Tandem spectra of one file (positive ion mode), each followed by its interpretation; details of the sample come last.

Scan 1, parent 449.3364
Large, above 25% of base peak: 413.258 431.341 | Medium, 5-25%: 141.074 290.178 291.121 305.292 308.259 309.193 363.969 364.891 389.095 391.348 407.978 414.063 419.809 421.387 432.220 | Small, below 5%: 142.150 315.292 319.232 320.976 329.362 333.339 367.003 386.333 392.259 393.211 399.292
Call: The ion is C26H45N2O4+. A better scan would help confirm this. Some main peaks are unassigned, so the spectrum may be mixed. Observed at 13.0 min.

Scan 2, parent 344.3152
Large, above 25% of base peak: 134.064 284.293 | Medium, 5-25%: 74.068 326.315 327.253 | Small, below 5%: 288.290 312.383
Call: The ion is C20H42NO3+. Observed at 10.8 min.

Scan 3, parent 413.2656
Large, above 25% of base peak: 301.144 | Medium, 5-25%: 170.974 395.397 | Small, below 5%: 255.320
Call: The ion is C24H38NaO4+. A better scan would help confirm this. Observed at 13.3 min.

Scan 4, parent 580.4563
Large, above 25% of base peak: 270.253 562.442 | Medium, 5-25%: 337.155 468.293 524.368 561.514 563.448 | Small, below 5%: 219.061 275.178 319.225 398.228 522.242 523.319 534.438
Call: Best ion formula, uncertain: C34H62NO6+. A better scan would help confirm this. Observed at 12.5 min.

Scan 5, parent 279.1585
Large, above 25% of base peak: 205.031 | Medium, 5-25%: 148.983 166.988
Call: The ion is C16H23O4+. A better scan would help confirm this. Some main peaks are unassigned, so the spectrum may be mixed. Observed at 11.4 min.

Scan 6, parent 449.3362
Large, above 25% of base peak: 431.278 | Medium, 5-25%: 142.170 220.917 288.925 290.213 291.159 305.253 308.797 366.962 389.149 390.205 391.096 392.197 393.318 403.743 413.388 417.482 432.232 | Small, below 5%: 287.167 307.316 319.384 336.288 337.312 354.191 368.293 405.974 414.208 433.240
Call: Best ion formula, uncertain: C26H45N2O4+. A better scan would help confirm this. Some main peaks are unassigned, so the spectrum may be mixed. Observed at 12.2 min.

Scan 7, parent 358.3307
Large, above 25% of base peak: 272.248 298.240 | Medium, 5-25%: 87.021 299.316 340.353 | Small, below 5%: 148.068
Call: The ion is C21H44NO3+. A better scan would help confirm this. Observed at 11.3 min.

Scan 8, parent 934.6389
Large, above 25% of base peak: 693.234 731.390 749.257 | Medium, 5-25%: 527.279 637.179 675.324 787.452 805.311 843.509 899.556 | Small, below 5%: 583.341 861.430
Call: Best ion formula, uncertain: C56H88NO10+. A better scan would help confirm this. Some main peaks are unassigned, so the spectrum may be mixed. Observed at 13.0 min.

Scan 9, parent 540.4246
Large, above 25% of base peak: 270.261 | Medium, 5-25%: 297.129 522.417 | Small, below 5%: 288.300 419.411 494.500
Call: Best ion formula, uncertain: C31H58NO6+. Observed at 12.5 min.

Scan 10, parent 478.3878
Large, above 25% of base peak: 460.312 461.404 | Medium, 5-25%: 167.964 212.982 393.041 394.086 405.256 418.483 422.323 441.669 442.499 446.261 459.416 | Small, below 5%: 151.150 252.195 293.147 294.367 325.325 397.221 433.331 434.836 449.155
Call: The ion is C29H52NO4+. A better scan would help confirm this. Some main peaks are unassigned, so the spectrum may be mixed. Observed at 11.7 min.

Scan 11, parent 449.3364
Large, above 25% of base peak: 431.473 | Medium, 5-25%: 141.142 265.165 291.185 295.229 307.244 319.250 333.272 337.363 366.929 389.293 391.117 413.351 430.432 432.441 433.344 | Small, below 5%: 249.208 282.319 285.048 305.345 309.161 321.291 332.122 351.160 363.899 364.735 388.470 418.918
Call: Best ion formula, uncertain: C26H45N2O4+. A better scan would help confirm this. Some main peaks are unassigned, so the spectrum may be mixed. Observed at 11.8 min.

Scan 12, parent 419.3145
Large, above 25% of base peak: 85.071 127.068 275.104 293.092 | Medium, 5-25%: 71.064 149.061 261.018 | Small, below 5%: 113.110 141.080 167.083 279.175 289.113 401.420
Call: Best ion formula, uncertain: C26H43O4+. A better scan would help confirm this. Some main peaks are unassigned, so the spectrum may be mixed. Observed at 12.9 min.

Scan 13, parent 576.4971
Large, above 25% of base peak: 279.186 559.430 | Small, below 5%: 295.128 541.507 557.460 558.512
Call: Best ion formula, uncertain: C36H66NO4+. A better scan would help confirm this. Some main peaks are unassigned, so the spectrum may be mixed. Observed at 11.9 min.

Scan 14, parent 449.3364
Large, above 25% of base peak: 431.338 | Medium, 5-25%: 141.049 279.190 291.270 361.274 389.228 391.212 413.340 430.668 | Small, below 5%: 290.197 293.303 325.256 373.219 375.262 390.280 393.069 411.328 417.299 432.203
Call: Best ion formula, uncertain: C26H45N2O4+. A better scan would help confirm this. Some main peaks are unassigned, so the spectrum may be mixed. Observed at 10.9 min.

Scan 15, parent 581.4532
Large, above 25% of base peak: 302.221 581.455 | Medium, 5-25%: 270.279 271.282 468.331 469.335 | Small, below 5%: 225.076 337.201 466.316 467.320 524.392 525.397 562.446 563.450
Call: Best ion formula, uncertain: C36H62NaO4+. This ion alone may not settle the call. Observed at 11.9 min.

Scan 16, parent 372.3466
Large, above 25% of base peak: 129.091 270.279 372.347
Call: The ion is C22H46NO3+. A better scan would help confirm this. Observed at 11.4 min.
Fragment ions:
  129.091: C7H13O2+
  270.279: C17H36NO+
  372.347: precursor

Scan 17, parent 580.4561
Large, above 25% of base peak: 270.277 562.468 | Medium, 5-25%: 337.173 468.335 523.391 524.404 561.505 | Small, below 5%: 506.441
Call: The ion is C34H62NO6+. A better scan would help confirm this. Observed at 12.0 min.

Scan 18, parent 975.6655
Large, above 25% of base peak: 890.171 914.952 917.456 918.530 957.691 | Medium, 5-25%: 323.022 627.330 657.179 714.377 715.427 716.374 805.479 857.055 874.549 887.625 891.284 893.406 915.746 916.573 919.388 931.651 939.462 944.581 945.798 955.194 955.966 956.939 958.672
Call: Best ion formula, uncertain: C58H91N2O10+. This ion alone may not settle the call. Some main peaks are unassigned, so the spectrum may be mixed. Observed at 13.1 min.

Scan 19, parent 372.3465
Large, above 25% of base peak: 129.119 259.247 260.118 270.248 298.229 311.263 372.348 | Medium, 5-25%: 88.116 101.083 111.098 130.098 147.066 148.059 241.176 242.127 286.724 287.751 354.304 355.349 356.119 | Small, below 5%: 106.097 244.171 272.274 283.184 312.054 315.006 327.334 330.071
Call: Best ion formula, uncertain: C22H46NO3+. A better scan would help confirm this. Some main peaks are unassigned, so the spectrum may be mixed. Observed at 11.7 min.

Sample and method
Organism: Homo sapiens
Preparation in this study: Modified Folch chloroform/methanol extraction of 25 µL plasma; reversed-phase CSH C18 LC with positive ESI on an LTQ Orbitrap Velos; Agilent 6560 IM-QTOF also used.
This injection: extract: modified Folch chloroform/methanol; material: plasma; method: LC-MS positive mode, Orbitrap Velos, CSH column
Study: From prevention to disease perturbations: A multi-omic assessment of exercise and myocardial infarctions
